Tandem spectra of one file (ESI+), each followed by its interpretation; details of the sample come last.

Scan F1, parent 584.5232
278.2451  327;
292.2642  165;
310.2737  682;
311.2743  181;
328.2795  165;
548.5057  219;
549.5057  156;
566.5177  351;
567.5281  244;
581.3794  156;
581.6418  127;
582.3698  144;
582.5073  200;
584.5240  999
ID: Best ion formula, uncertain: C35H70NO5+. Retention 11.4 min.

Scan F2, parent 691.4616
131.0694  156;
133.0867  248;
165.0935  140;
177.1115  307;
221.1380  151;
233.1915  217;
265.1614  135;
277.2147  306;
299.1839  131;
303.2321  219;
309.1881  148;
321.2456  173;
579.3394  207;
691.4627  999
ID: Tentatively Octoxynol-11, CC(C)(C)CC(C)(C)c1ccc(OCCOCCOCCOCCOCCOCCOCCOCCOCCOCCOCCO)cc1 or a related isomer (C36H66O12, [M+H]+). Retention 5.3 min.
Peak assignments: 131.0694 C6H11O3+; 133.0867 C6H13O3+; 177.1115 C8H17O4+; 221.1380 C10H21O5+; 233.1915 C16H25O+; 277.2147 C18H29O2+; 299.1839 C16H27O5+; 303.2321 C20H31O2+; 321.2456 C20H33O3+; 579.3394 C28H51O12+; 691.4627 C36H67O12+ (precursor)
Ranked candidates for C36H66O12 [M+H]+: Octoxynol-11, CC(C)(C)CC(C)(C)c1ccc(OCCOCCOCCOCCOCCOCCOCCOCCOCCOCCOCCO)cc1 22%; CCCCCCCCc1ccc(OCCOCCOCCOCCOCCOCCOCCOCCOCCOCCOCCO)cc1 11%; not listed 67%

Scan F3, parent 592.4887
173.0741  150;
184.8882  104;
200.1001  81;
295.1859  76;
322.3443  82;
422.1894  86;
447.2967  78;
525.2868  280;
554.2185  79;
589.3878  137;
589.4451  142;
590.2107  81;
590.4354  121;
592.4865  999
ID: Best ion formula, uncertain: C34H67NNaO5+. Another ion of the same compound would help confirm this. Retention 10.7 min.

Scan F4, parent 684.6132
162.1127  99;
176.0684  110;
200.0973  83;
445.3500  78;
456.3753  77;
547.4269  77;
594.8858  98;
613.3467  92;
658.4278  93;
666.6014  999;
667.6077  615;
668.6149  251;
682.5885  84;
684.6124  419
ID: Best ion formula, uncertain: C41H82NO6+. Retention 10.4 min.
Peak assignments: 162.1127 C7H16NO3+; 445.3500 C25H49O6+; 666.6014 C41H80NO5+ loss of H2O; 684.6124 C41H82NO6+ (precursor)

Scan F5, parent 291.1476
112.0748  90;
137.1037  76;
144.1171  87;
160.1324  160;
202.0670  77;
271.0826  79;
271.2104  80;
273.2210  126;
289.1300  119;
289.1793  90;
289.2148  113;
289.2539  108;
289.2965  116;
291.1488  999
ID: Best ion formula, uncertain: C17H20N2NaO+. Another ion of the same compound would help confirm this. Retention 3.3 min.

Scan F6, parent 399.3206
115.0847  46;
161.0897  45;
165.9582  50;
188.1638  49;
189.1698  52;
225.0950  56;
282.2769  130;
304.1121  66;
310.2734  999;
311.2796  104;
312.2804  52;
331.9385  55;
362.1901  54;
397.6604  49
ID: Best ion formula, uncertain: C22H43N2O4+. Retention 7.0 min.
Peak assignments: 115.0847 C5H11N2O+; 188.1638 C10H22NO2+; 282.2769 C18H36NO+; 310.2734 C19H36NO2+ loss of C3H7NO2
Ranked candidates for C22H42N2O4 [M+H]+: 2-[3-(hexadecanoylamino)propanoylamino]propanoic acid, CCCCCCCCCCCCCCCC(=O)NCCC(=O)NC(C)C(=O)O 15%; not listed 85%

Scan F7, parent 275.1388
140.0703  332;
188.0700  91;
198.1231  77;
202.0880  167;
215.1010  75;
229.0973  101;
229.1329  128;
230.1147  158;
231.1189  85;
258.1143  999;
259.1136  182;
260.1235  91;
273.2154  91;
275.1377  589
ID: Best ion formula, uncertain: C15H19N2O3+. Retention 3.1 min.
Peak assignments: 140.0703 C7H10NO2+; 188.0700 C11H10NO2+ loss of C4H9NO; 202.0880 C12H12NO2+ loss of C3H7NO; 229.0973 C13H13N2O2+ loss of C2H6O; 229.1329 C14H17N2O+ loss of CH2O2; 230.1147 C14H16NO2+ loss of CH3NO; 258.1143 C15H16NO3+ loss of NH3; 275.1377 C15H19N2O3+ (precursor)

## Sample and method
Source: Cyanobacteria
Acquired on: maXis
Preparation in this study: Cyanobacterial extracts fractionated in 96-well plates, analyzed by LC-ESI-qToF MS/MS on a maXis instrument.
Method: LC-ESI-qToF MS/MS, maXis
Study: Cyanobacteria
MassIVE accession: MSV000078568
